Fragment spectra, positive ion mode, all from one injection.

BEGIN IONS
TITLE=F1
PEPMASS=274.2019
85.0285 999 C4H5O2+ (loss of C10H23NO2)
86.0310 88
95.0849 123 C7H11+ (loss of C7H17NO4)
107.0851 89 C8H11+ (loss of C6H17NO4)
119.0864 101
130.0653 192 C9H8N+ (loss of C5H20O4)
144.1008 149 C7H14NO2+ (loss of C7H14O2)
161.0961 135 C11H13O+ (loss of C3H15NO3)
215.1258 152
274.1981 120 C14H28NO4+ precursor
END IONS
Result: Tentative composition C14H28NO4+. (p = 0.55). Elutes at 3.5 min.

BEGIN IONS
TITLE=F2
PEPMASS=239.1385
79.0552 83
91.0540 116 C7H7+ (loss of C5H12N2O3)
117.0678 68
119.0871 83
131.0844 71 C10H11+ (loss of C2H8N2O3)
134.0957 999 C9H12N+ (loss of C3H7NO3)
135.0769 70 C4H11N2O3+ (loss of C8H8)
135.0966 95
179.1175 78 C10H15N2O+ (loss of C2H4O2)
197.1276 110 C10H17N2O2+ (loss of C2H2O)
END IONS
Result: Ion formula C12H19N2O3+; adduct and structure open. This scan alone may not settle the call. (p = 0.96). Elutes at 3.5 min.

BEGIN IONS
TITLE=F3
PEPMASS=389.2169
85.0299 107
95.0852 100 C7H11+
107.0853 315 C8H11+
109.1005 95 C8H13+
121.1008 506 C9H13+
135.1160 166 C10H15+
137.1336 109
177.1633 999 C13H21+
178.1648 134
195.1757 122
END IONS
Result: C19H33O8+; most likely C19H32O8 as [M+H]+. No structure assigned. (p = 0.84). Elutes at 3.5 min.

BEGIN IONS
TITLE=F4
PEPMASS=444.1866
137.0592 999 C8H9O2+
141.0190 220
147.0456 194
165.0547 322 C9H9O3+
189.0909 260 C12H13O2+
207.1017 447 C12H15O3+
233.1167 832 C14H17O3+
254.0759 190
271.0594 940
273.0749 400
END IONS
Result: C20H30NO10+; most likely C20H26O10 as [M+NH4]+. No structure assigned. This scan alone may not settle the call. (p = 0.90). Elutes at 3.5 min.
Chance of each structure for C20H26O10 [M+NH4]+: delta-CEHC glucuronide, Cc1cc(OC2OC(C(=O)O)C(O)C(O)C2O)cc2c1OC(C)(CCC(=O)O)CC2: 11% | other: 89%

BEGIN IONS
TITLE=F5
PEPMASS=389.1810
93.0702 264 C7H9+
107.0848 243 C8H11+
109.1012 243 C8H13+
121.1000 176
133.1008 197 C10H13+
135.1169 405 C10H15+
149.1324 999 C11H17+
167.1438 203
175.1480 228 C13H19+
177.1267 175 C12H17O+
END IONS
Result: Tentative composition C18H29O9+. (p = 0.90). Elutes at 3.6 min.

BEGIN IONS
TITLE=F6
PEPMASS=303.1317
93.0705 111 C7H9+
119.0855 127 C9H11+ (loss of C5H9N2NaO4)
147.1174 113 C11H15+ (loss of C3H5N2NaO4)
175.1117 141 C12H15O+ (loss of C2H5N2NaO3)
180.1018 129 C10H14NO2+ (loss of C4H6NNaO2)
215.1142 649 C11H16N2NaO+ (loss of C3H4O3)
216.1025 224 C13H14NO2+ (loss of CH6NNaO2)
257.1292 298
261.1204 136 C12H18N2NaO3+ (loss of C2H2O)
303.1309 999 C14H20N2NaO4+ precursor
END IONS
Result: Tentative composition C14H20N2NaO4+. (p = 0.55). Elutes at 3.6 min.

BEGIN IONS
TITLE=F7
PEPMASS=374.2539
85.0282 155 C4H5O2+
107.0844 160 C8H11+
109.1011 172 C8H13+
127.1096 147
135.1160 581 C10H15+
144.1007 239 C7H14NO2+
153.1274 403 C10H17O+
165.1272 173 C11H17O+
171.1379 296 C10H19O2+
374.2536 999 C19H36NO6+ precursor
END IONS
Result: C19H36NO6+; most likely C19H35NO6 as [M+H]+. No structure assigned. (p = 0.77). Elutes at 3.8 min.
Chance of each structure for C19H35NO6 [M+H]+: CCCCCC(O)C1CCC(CC(=O)OC(CC(=O)[O-])C[N+](C)(C)C)O1 (in silico): 12% | other: 88%

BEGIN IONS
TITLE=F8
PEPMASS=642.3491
158.0812 68 C7H12NO3+
209.1326 94 C16H17+
227.1434 120 C16H19O+
319.2422 235 C24H31+
337.2527 439 C24H33O+
338.2557 110
412.2846 999 C26H38NO3+
413.2875 259
430.2949 241 C26H40NO4+
431.2982 67
END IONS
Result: [M+H]+ of C32H51NO12; a weak lead is CC(CCC(=O)NCC(=O)O)C1CCC2C3C(O)CC4CC(OC5OC(C(=O)O)C(O)C(O)C5O)CCC4(C)C3CC(O)C12C or something close to it. (p = 0.52). Elutes at 3.8 min.
Chance of each structure for C32H51NO12 [M+H]+: CC(CCC(=O)NCC(=O)O)C1CCC2C3C(O)CC4CC(OC5OC(C(=O)O)C(O)C(O)C5O)CCC4(C)C3CC(O)C12C: 41% | CC(CCC(=O)NCC(=O)O)C1CCC2C3C(O)CC4CC(O)CCC4(C)C3CC(OC3OC(C(=O)O)C(O)C(O)C3O)C12C (in silico): 4% | CC(CCC(=O)NCC(=O)O)C1CCC2C3CCC4CC(OC5OC(C(=O)O)C(O)C(O)C5O)CC(O)C4(C)C3CC(O)C12C: 4% | other: 51%

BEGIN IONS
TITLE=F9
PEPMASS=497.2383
159.1165 138 C12H15+
199.1477 298 C15H19+
227.1427 249 C16H19O+
239.1797 331 C18H23+
245.1534 138 C16H21O2+
257.1902 999 C18H25O+
258.1931 207
285.1852 517 C19H25O2+
286.1888 112
303.1956 369 C19H27O3+ (loss of C6H10O7)
END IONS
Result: C25H37O10+; most likely C25H36O10 as [M+H]+. No structure assigned. (p = 0.88). Elutes at 3.9 min.

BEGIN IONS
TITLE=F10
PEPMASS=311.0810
92.0493 202 C6H6N+ (*c1ccc(N)cc1)
108.0441 444 C6H6NO+
154.0610 120 C6H8N3O2+ (*Nc1cc(OC)nc(OC)n1)
155.0684 73
156.0111 390 C6H6NO2S+ (*S(=O)(=O)c1ccc(N)cc1)
156.0765 999 C6H10N3O2+ (*Nc1cc(OC)nc(OC)n1)
173.0581 107 C9H7N3O+•
218.0224 77 C6H8N3O4S+ (*S(=O)(=O)Nc1cc(OC)nc(OC)n1)
245.1031 116 C12H13N4O2+ (loss of H2O2S)
311.0805 143 C12H15N4O4S+ precursor
END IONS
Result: [M+H]+ of C12H14N4O4S, probably Sulfadimethoxine, COc1cc(NS(=O)(=O)c2ccc(N)cc2)nc(OC)n1. (p = 0.79). Elutes at 3.9 min.
Chance of each structure for C12H14N4O4S [M+H]+: Sulfadimethoxine, COc1cc(NS(=O)(=O)c2ccc(N)cc2)nc(OC)n1: 79% | sulphamoprine, COc1cc(OC)nc(NS(=O)(=O)c2ccc(N)cc2)n1: 9% | Sulfadoxine, COc1ncnc(NS(=O)(=O)c2ccc(N)cc2)c1OC: 5% | other: 7%

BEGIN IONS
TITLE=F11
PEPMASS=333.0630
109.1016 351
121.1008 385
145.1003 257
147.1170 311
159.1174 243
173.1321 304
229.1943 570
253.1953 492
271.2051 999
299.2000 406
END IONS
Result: Ion formula C12H14N4NaO4S+; adduct and structure open. This ion alone may not settle the call. Much of the strong signal is not assigned to this ion. Elutes at 3.9 min.

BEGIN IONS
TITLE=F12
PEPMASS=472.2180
86.0965 200
105.0695 143 C8H9+
141.0179 224 C6H5O4+
159.1163 129 C12H15+
165.0902 999 C10H13O2+
167.0691 652 C9H11O3+
292.1911 171 C17H26NO3+ (loss of C5H8O7)
293.1916 853
295.1922 153 C20H25NO+•
345.1806 134
END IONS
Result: Tentative composition C22H34NO10+. This scan alone may not settle the call. (p = 0.71). Elutes at 4.0 min.
Chance of each structure for C22H30O10 [M+NH4]+: alpha-CEHC glucuronide, Cc1c(C)c2c(c(C)c1OC1OC(C(=O)O)C(O)C(O)C1O)CCC(C)(CCC(=O)O)O2: 13% | other: 87%

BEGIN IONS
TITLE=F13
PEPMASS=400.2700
93.0699 129 C7H9+
121.1013 428 C9H13+
133.1013 137 C10H13+
144.1024 172 C7H14NO2+
151.0387 311 C8H7O3+
161.1327 999 C12H17+
162.1355 127
197.1532 237 C12H21O2+
229.0865 408
400.2690 922 C21H38NO6+ precursor
END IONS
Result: Tentatively the lipid CAR 14:2;O2 (C21H37NO6, [M+H]+). (p = 0.51). Elutes at 4.0 min.

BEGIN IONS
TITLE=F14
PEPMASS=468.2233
86.0965 230 C5H12N+
163.0745 56 C10H11O2+
168.1377 81 C10H18NO+
207.1012 120 C12H15O3+
213.1633 38
274.1813 60
292.1908 999 C17H26NO3+ (loss of C6H8O6)
293.1950 228
337.2515 94
412.2836 103
END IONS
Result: C23H34NO9+; most likely C23H33NO9 as [M+H]+. No structure assigned. (p = 0.84). Elutes at 4.0 min.
Chance of each structure for C23H33NO9 [M+H]+: COc1cc(CCCCC(=O)N2CCCCC2)ccc1OC1OC(C(=O)O)C(O)C(O)C1O (in silico): 21% | other: 79%

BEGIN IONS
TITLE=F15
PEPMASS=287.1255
85.0278 520 C4H5O2+
130.0473 82
133.0644 189 C9H9O+ (loss of C6H11NaO3)
133.1008 89 C10H13+ (loss of C5H7NaO4)
134.0675 100
144.1003 109
151.0752 756 C9H11O2+ (loss of C6H9NaO2)
152.0775 142
193.0860 999 C11H13O3+ (loss of C4H7NaO)
194.0893 158
END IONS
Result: Tentative composition C15H20NaO4+. (p = 0.84). Elutes at 4.0 min.

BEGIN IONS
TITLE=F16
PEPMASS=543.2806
141.0178 266 C6H5O4+
253.1950 304 C19H25+
271.2058 723 C19H27O+
283.2053 162 C20H27O+
295.2062 177 C21H27O+
313.2166 327 C21H29O2+
329.2116 419 C21H29O3+
331.2265 999 C21H31O3+
332.2308 215
347.2216 453 C21H31O4+ (loss of C6H12O7)
END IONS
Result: [M+H]+ of C27H42O11; a weak lead is Cortolone-3-glucuronide, CC12CC(OC3OC(C(=O)O)C(O)C(O)C3O)CCC1CCC1C2C(=O)CC2(C)C1CCC2(O)C(O)CO or something close to it. Likely class: Steroids and steroid derivatives. (p = 0.51). Elutes at 4.0 min.
Chance of each structure for C27H42O11 [M+H]+: CC12CCC(OC3OC(C(=O)O)C(O)C(O)C3O)CC1CCC1C2C(=O)CC2(C)C1CCC2(O)C(O)CO: 23% | Cortolone-3-glucuronide, CC12CC(OC3OC(C(=O)O)C(O)C(O)C3O)CCC1CCC1C2C(=O)CC2(C)C1CCC2(O)C(O)CO: 13% | CC12CCC(O)CC1CCC1C2C(O)CC2(C)C1CCC2(O)C(=O)COC1OC(C(=O)O)C(O)C(O)C1O: 5% | other: 59%

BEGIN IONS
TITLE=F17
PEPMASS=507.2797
95.0856 198 C7H11+
107.0856 145 C8H11+
109.1015 136 C8H13+
121.1011 276 C9H13+
135.1166 257 C10H15+
149.1337 178
259.2038 259
263.1267 280 C15H19O4+
277.2162 999 C18H29O2+
278.2193 165
END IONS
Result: C24H43O11+; most likely C24H42O11 as [M+H]+. No structure assigned. (p = 0.76). Elutes at 4.0 min.

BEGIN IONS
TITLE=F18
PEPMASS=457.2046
281.1723 999 C14H26NaO4+ (loss of C6H8O6)
282.1755 155
457.2032 107 C20H34NaO10+ precursor
END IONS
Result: C20H34NaO10+; most likely C20H34O10 as [M+Na]+. No structure assigned. This ion alone may not settle the call. (p = 0.85). Elutes at 4.0 min.

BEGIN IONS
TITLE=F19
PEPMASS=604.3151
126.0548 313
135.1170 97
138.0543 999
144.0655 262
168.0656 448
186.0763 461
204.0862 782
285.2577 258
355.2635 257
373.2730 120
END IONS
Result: Fragments with one fitting formula: 168.0656 C8H10NO3+, 144.0655 C6H10NO3+, 138.0543 C7H8NO2+, 135.1170 C10H15+, 126.0548 C6H8NO2+. Formula: undetermined. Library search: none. Elutes at 4.1 min.

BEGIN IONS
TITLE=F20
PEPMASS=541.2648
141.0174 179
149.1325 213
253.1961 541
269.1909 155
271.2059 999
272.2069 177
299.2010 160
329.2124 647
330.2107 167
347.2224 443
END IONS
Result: Ion formula C27H41O11+; adduct and structure open. This scan alone may not settle the call. Elutes at 4.1 min.

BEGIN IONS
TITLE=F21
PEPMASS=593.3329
343.1653 999 C19H23N2O4+
344.1710 469
345.1797 339 C19H25N2O4+
466.2350 53
467.2393 58
469.2563 58
470.2647 545 C26H36N3O5+ (loss of C7H9NO)
471.2675 123
591.3172 169
593.3308 93 C33H45N4O6+ precursor
END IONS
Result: C33H45N4O6+; most likely C33H44N4O6 as [M+H]+. No structure assigned. Likely class: Tetrapyrroles and derivatives. (p = 0.87). Elutes at 4.1 min.
Chance of each structure for C33H44N4O6 [M+H]+: CCC1=C(C)C(=O)NC1CC1=NC(=Cc2[nH]c(CC3NC(=O)C(CC)C3C)c(C)c2CCC(=O)O)C(CCC(=O)O)=C1C (in silico): 12% | CCC=C(C)C(Cc1[nH]c(C=C2N=C(CC3NC(=O)C(C)=C3CC)C(C)=C2CCC(=O)O)c(CCC(=O)O)c1C)NC=O: 4% | other: 84%

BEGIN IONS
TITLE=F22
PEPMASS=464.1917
137.0597 138 C8H9O2+
145.1013 80 C11H13+
159.1170 125 C12H15+
203.0699 730 C12H11O3+
204.0725 126
253.1953 386 C19H25+
271.2055 215 C19H27O+ (loss of C4H3NO8)
288.1592 999 C17H22NO3+ (loss of C6H8O6)
289.1632 222
447.2371 114
END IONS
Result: C23H30NO9+; most likely C23H29NO9 as [M+H]+. No structure assigned. Likely class: Organooxygen compounds. (p = 0.87). Elutes at 4.2 min.
Chance of each structure for C23H29NO9 [M+H]+: COc1cc(C=CC=CC(=O)N2CCCCC2)ccc1OC1OC(C(=O)O)C(O)C(O)C1O (in silico): 20% | other: 80%

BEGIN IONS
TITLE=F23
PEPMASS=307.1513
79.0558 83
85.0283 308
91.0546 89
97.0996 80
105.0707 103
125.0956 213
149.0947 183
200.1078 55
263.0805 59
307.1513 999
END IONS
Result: Fragments with one fitting formula: 125.0956 C8H13O+, 91.0546 C7H7+, 85.0283 C4H5O2+. Possible markers: 91.0546 (benzyl or tropylium). Formula: undetermined. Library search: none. Elutes at 4.2 min.

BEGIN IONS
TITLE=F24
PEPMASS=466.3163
159.1172 235 C12H15+
199.1485 358 C15H19+
209.1308 295
227.1415 394
319.2415 581 C24H31+ (loss of C2H13NO6)
337.2532 999 C24H33O+ (loss of C2H11NO5)
338.2574 250
345.1443 475
412.2834 954 C26H38NO3+ (loss of 3 H2O)
413.2869 321
END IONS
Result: [M+H]+ of C26H43NO6, probably glycocholic acid, CC(CCC(=O)NCC(=O)O)C1CCC2C3C(O)CC4CC(O)CCC4(C)C3CC(O)C12C. Likely class: Steroids and steroid derivatives. (p = 0.85). Elutes at 4.2 min.
Chance of each structure for C26H43NO6 [M+H]+: glycocholic acid, CC(CCC(=O)NCC(=O)O)C1CCC2C3C(O)CC4CC(O)CCC4(C)C3CC(O)C12C: 85% | other: 15%

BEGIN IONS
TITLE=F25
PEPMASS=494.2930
121.0999 197
162.1113 191 C7H16NO3+
177.1620 270
187.1483 190 C14H19+
205.1580 218 C14H21O+
223.1671 268
249.1833 311
396.3256 484 C27H42NO+ (loss of H2O4S)
414.3368 999 C27H44NO2+ (loss of SO3)
415.3407 233
END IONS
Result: Tentative composition C27H44NO5S+. (p = 0.89). Elutes at 4.2 min.

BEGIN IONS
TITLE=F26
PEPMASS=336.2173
85.0284 999 C4H5O2+
91.0543 67 C7H7+
105.0692 230 C8H9+
119.0860 100 C9H11+
133.1013 211 C10H13+
144.1019 101 C7H14NO2+ (loss of C12H16O2)
147.1166 329 C11H15+ (loss of C8H15NO4)
157.0497 67 C7H9O4+ (loss of C12H21N)
277.1440 107
336.2175 335 C19H30NO4+ precursor
END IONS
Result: Tentatively the lipid CAR 12:4 (C19H29NO4, [M+H]+). (p = 0.63). Elutes at 4.3 min.

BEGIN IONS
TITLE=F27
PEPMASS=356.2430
85.0278 114 C4H5O2+
93.0698 271 C7H9+
97.0647 139 C6H9O+
107.0855 333 C8H11+
109.1009 230 C8H13+
135.1165 999 C10H15+
136.1202 117
144.1017 208 C7H14NO2+
153.1273 319 C10H17O+
356.2431 974 C19H34NO5+ precursor
END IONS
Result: C19H34NO5+; most likely C19H33NO5 as [M+H]+. No structure assigned. (p = 0.71). Elutes at 4.3 min.

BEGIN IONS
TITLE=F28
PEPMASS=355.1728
85.0278 185 C4H5O2+
93.0703 200 C7H9+
107.0854 188 C8H11+
135.1167 586 C10H15+
144.1020 179
153.1272 999 C10H17O+
179.0700 406 C10H11O3+ (loss of C6H17NaO4)
199.0206 192 C6H8NaO6+ (loss of C10H20O)
232.1185 245
237.1115 158 C13H17O4+ (loss of C3H11NaO3)
END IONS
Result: [M+Na]+ of C16H28O7; a weak lead is CC1CCC(C(C)C)C(OC2OC(C(=O)O)C(O)C(O)C2O)C1 or something close to it. This scan alone may not settle the call. (p = 0.51). Elutes at 4.5 min.
Chance of each structure for C16H28O7 [M+Na]+: CC1CCC(C(C)C)C(OC2OC(C(=O)O)C(O)C(O)C2O)C1: 51% | other: 49%

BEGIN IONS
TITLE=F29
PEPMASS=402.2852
81.0695 133 C6H9+
95.0852 241 C7H11+
121.1008 164 C9H13+
137.1320 246 C10H17+
144.1019 133 C7H14NO2+
155.1422 441 C10H19O+
163.1476 365 C12H19+
181.1583 111 C12H21O+
325.2021 104
402.2842 999 C21H40NO6+ precursor
END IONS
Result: C21H40NO6+; most likely C21H39NO6 as [M+H]+. No structure assigned. (p = 0.90). Elutes at 4.6 min.

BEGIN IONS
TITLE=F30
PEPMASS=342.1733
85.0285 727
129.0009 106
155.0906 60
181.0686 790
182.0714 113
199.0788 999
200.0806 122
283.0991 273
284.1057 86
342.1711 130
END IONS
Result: Neutral losses: C3H9N to 283.0991. Fragments with one fitting formula: 85.0285 C4H5O2+. Formula: undetermined. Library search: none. Elutes at 4.6 min.

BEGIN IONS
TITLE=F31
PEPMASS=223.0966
91.0534 73 C7H7+ (loss of C5H8O4)
93.0699 81 C7H9+ (loss of C5H6O4)
105.0693 122 C8H9+ (loss of C4H6O4)
107.0852 74 C8H11+ (loss of C4H4O4)
135.0442 101 C8H7O2+ (loss of C4H8O2)
139.0390 220 C7H7O3+ (loss of C5H8O)
152.0471 74
153.0518 103
163.0748 231 C10H11O2+ (loss of C2H4O2)
181.0858 999 C10H13O3+ (loss of C2H2O)
END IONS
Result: Ion formula C12H15O4+; adduct and structure open. (p = 1.00). Elutes at 4.7 min.
Chance of each structure for C12H16O5 [M+H-H2O]+: CMPF, CCCc1oc(CCC(=O)O)c(C(=O)O)c1C: 30% | other: 70%

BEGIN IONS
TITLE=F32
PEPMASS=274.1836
69.0704 189 C5H9+
81.0703 646 C6H9+ (loss of C8H19NO2S)
85.0112 206 C4H5S+ (loss of C10H23NO2)
95.0857 885 C7H11+ (loss of C7H17NO2S)
119.0857 317 C9H11+ (loss of C5H17NO2S)
133.1002 198 C10H13+ (loss of C4H15NO2S)
135.1162 303 C10H15+ (loss of C4H13NO2S)
137.1320 310 C10H17+ (loss of C4H11NO2S)
161.1324 374 C12H17+ (loss of C2H11NO2S)
169.1042 999 C10H17S+ (loss of C4H11NO2)
END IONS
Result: Tentative composition C14H28NO2S+. (p = 0.76). Elutes at 4.7 min.

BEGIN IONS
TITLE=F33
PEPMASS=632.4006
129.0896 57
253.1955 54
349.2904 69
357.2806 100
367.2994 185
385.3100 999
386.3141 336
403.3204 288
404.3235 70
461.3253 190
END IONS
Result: Ion formula C32H58NO11+; adduct and structure open. This ion alone may not settle the call. Much of the strong signal is not assigned to this ion. Elutes at 4.7 min.

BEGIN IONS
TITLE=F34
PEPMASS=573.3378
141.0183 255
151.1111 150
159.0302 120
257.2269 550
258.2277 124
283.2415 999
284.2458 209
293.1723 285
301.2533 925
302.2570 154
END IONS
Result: Fragments with one fitting formula: 151.1111 C10H15O+, 141.0183 C6H5O4+. Formula: undetermined. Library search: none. Elutes at 4.8 min.

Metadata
Organism or sample type: Homo sapiens
Acquired on: maXis
Sample: treatment: before probiotic supplement; material: urine; clinical group: pregnant; method: C18 RP-UHPLC, positive, Bruker maXis Impact
Title: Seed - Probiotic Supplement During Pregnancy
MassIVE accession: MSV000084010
